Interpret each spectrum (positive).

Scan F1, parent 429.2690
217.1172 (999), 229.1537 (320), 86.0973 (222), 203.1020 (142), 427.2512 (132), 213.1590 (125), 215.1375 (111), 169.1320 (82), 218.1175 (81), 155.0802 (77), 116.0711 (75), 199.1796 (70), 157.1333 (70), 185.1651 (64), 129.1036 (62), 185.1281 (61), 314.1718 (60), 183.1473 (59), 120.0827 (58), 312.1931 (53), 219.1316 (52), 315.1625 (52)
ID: Tentative composition C20H37N4O6+. A better scan would help confirm this. Elutes at 2.2 min.

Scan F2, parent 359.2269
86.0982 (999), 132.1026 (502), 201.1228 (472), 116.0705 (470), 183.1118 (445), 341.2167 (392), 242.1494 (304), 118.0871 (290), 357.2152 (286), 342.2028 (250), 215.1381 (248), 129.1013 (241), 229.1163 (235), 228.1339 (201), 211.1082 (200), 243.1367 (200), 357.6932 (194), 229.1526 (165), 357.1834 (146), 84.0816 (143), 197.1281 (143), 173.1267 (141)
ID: Ion formula C16H31N4O5+; adduct and structure open. A better scan would help confirm this. Elutes at 2.3 min.

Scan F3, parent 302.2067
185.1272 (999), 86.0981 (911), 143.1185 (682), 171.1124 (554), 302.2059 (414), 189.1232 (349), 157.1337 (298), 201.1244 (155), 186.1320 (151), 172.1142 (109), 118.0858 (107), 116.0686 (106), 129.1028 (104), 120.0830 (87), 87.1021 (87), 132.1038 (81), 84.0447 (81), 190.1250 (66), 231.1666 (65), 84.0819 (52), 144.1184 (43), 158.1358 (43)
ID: Ion formula C14H28N3O4+; adduct and structure open. A better scan would help confirm this. Elutes at 2.3 min.

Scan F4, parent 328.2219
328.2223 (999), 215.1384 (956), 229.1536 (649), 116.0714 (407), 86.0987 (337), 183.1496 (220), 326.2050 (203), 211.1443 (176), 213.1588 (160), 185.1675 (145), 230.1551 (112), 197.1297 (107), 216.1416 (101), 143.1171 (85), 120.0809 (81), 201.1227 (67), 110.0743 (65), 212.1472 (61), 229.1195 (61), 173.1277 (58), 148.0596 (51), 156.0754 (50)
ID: Ion formula C16H30N3O4+; adduct and structure open. A better scan would help confirm this. Elutes at 2.3 min.

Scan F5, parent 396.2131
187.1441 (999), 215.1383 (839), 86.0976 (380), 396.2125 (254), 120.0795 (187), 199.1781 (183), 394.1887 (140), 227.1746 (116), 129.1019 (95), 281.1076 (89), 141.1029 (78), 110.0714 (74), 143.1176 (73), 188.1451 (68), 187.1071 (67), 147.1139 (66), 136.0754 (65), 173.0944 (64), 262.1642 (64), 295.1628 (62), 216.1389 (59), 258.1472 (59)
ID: Tentative composition C19H30N3O6+. Estimated probability 0.55. Elutes at 2.3 min.
Fragment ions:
  110.0714 C5H8N3+
  129.1019 C6H13N2O+
  136.0754 C8H10NO+
  141.1029 C7H13N2O+
  143.1176 C7H15N2O+
  147.1139 C6H15N2O2+
  187.1071 C8H15N2O3+
  187.1441 C9H19N2O2+
  215.1383 C10H19N2O3+
  262.1642 C12H24NO5+
  396.2125 C19H30N3O6+ (precursor)
Structure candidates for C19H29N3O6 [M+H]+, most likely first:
  Thr-Ile-Tyr, CCC(C)C(NC(=O)C(N)C(C)O)C(=O)NC(Cc1ccc(O)cc1)C(=O)O 22%
  Thr-Leu-Tyr, CC(C)CC(NC(=O)C(N)C(C)O)C(=O)NC(Cc1ccc(O)cc1)C(=O)O 7%
  Leu-Thr-Tyr, CC(C)CC(N)C(=O)NC(C(=O)NC(Cc1ccc(O)cc1)C(=O)O)C(C)O 3%
  something else 68%

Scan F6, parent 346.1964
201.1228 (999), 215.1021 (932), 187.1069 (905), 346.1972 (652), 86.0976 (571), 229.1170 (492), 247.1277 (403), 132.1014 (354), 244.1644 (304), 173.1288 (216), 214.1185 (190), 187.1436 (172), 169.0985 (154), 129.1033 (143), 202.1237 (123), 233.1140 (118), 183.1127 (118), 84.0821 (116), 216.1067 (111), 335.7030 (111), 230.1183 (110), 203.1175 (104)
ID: Tentative composition C15H28N3O6+. A better scan would help confirm this. Elutes at 2.4 min.

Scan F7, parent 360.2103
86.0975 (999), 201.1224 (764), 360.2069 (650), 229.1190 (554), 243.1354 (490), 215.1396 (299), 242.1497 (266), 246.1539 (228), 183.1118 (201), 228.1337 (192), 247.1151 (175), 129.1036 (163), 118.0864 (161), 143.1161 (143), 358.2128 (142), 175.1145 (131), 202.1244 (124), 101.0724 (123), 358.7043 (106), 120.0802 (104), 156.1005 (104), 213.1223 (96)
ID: Small ions: 118.0864 C5H12NO2+. Formula: undetermined. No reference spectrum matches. Elutes at 2.4 min.

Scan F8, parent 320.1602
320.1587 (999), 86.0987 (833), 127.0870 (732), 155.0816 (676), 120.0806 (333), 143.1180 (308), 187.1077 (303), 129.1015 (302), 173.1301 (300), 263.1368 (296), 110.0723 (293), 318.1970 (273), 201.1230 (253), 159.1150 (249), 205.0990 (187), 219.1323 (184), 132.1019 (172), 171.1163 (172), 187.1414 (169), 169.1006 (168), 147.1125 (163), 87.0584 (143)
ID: Small ions: 171.1163 C13H15+, 155.0816 C7H11N2O2+, 147.1125 C6H15N2O2+, 143.1180 C7H15N2O+, 132.1019 C6H14NO2+, 127.0870 C6H11N2O+, 120.0806 C8H10N+. Commonly read as 120.0806 (phenylalanine immonium), though other structures fit. Formula: undetermined. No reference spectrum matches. Elutes at 2.4 min.

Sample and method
Source: Mus musculus
MS platform: maXis
Preparation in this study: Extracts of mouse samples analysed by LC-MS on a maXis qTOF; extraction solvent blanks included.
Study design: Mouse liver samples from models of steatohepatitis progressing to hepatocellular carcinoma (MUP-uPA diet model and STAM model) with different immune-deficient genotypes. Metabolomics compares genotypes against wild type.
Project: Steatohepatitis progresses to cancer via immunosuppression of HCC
Keywords: HCC, NAFLD, NASH
MassIVE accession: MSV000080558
